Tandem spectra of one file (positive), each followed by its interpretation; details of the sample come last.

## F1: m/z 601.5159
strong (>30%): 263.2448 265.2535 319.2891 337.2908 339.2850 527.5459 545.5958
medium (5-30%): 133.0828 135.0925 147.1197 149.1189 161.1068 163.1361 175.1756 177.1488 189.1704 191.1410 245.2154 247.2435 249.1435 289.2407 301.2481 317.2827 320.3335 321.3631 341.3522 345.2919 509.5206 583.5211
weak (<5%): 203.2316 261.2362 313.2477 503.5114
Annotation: Best ion formula, uncertain: C39H69O4+. RT 27.9 min.

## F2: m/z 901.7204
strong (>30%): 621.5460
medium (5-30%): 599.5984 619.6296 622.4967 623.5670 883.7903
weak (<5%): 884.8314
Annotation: The ion is C57H98NaO6+. A better scan would help confirm this. RT 26.9 min.

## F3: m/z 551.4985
strong (>30%): 95.0850 [C7H11+] 109.1008 [C8H13+] 551.5023 [C35H67O4+ precursor]
medium (5-30%): 97.1007 [C7H13+] 111.1164 [C8H15+] 123.1165 [C9H15+] 137.1322 [C10H17+] 221.2258 [C16H29+] 239.2365 [C16H31O+]
weak (<5%): 93.0693 125.1321 [C9H17+] 139.1479 151.1478 [C11H19+] 165.1633 [C12H21+] 413.3231 439.2009 495.2622
Annotation: The ion is C35H67O4+. Class: Glycerolipids. Confidence 1.00. RT 27.9 min.

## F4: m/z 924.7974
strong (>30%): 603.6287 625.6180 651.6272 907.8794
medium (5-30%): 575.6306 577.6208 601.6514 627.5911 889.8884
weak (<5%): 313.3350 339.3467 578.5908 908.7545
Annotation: Best ion formula, uncertain: C59H106NO6+. A better scan would help confirm this. RT 27.6 min.

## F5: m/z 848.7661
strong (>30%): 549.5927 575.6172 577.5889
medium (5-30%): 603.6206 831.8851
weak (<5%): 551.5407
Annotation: Best ion formula, uncertain: C53H102NO6+. RT 27.7 min.

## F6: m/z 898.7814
strong (>30%): 577.5533 [C38H73O3+] 881.7952
medium (5-30%): 287.2309 599.5423 625.5642
weak (<5%): 269.2207 313.2889 863.8103
Annotation: Ion C57H104NO6+, likely [M+NH4]+ of C57H100O6; structure open. Confidence 0.70. RT 27.7 min.

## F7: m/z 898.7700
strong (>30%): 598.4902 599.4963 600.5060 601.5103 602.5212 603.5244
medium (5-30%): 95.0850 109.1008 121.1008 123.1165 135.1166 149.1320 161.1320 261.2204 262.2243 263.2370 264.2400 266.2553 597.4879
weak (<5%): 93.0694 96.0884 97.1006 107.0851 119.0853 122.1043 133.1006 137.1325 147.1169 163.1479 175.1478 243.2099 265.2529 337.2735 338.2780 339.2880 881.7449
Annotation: Best ion formula, uncertain: C57H102NO6+. The selected precursor is its M+2 isotope peak. RT 27.0 min.

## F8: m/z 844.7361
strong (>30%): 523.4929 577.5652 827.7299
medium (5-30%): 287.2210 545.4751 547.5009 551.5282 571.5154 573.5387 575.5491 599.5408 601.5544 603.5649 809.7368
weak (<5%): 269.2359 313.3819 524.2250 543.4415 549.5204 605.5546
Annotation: Best ion formula, uncertain: C53H98NO6+. RT 27.1 min.

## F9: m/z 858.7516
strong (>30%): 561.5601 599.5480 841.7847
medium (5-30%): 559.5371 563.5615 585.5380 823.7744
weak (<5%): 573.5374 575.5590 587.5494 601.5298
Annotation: Best ion formula, uncertain: C54H100NO6+. Much of the strong signal is not assigned to this ion. RT 27.1 min.

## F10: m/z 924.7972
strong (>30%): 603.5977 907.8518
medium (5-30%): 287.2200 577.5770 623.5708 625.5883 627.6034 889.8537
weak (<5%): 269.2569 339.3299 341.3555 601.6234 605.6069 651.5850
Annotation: Best ion formula, uncertain: C59H106NO6+. A better scan would help confirm this. RT 27.7 min.

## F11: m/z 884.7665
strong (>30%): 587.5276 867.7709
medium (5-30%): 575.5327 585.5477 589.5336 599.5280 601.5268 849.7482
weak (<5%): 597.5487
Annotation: Best ion formula, uncertain: C56H102NO6+. RT 27.1 min.

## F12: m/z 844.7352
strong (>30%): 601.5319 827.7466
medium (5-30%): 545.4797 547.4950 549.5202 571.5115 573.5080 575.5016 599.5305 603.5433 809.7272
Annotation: Best ion formula, uncertain: C53H98NO6+. RT 26.9 min.

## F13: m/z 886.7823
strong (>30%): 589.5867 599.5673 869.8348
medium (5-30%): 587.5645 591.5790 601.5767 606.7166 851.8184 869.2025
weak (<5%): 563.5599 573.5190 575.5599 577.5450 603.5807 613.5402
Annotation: Best ion formula, uncertain: C56H104NO6+. RT 27.7 min.

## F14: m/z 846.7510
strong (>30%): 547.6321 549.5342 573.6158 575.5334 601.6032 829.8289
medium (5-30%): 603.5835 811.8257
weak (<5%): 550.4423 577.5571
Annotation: The ion is C53H100NO6+. A better scan would help confirm this. RT 27.2 min.

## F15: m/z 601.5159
strong (>30%): 95.0850 [C7H11+] 109.1008 [C8H13+] 121.1009 [C9H13+] 135.1165 [C10H15+] 601.5176 [C39H69O4+ precursor]
medium (5-30%): 91.0537 [C7H7+] 93.0694 [C7H9+] 97.1007 [C7H13+] 105.0695 [C8H9+] 107.0851 [C8H11+] 111.1164 [C8H15+] 119.0852 [C9H11+] 123.1165 [C9H15+] 133.1009 [C10H13+] 137.1322 [C10H17+] 147.1166 [C11H15+] 149.1322 [C11H17+] 151.1478 [C11H19+] 153.1270 [C10H17O+] 161.1322 [C12H17+] 163.1478 [C12H19+] 175.1478 [C13H19+] 245.2260 [C18H29+] 247.2415 [C18H31+] 263.2364 [C18H31O+] 265.2518 [C18H33O+] 527.4814 [C36H63O2+ (C3H6O2 lost)] 545.4922 [C36H65O3+ (C3H4O lost)]
weak (<5%): 97.0643 [C6H9O+] 99.0800 [C6H11O+] 111.0800 [C7H11O+] 125.0957 [C8H13O+] 139.1116 [C9H15O+] 165.1634 [C12H21+] 177.1634 [C13H21+] 189.1634 [C14H21+]
Annotation: Best ion formula, uncertain: C39H69O4+. Confidence 0.85. RT 27.8 min.

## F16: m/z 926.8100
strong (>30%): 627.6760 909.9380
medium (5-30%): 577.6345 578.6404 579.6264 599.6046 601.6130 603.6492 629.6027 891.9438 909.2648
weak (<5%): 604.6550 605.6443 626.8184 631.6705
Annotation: The ion is C59H108NO6+. A better scan would help confirm this. RT 27.8 min.

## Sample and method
Sample origin: Homo sapiens
Instrument: LTQ Velos ETD
This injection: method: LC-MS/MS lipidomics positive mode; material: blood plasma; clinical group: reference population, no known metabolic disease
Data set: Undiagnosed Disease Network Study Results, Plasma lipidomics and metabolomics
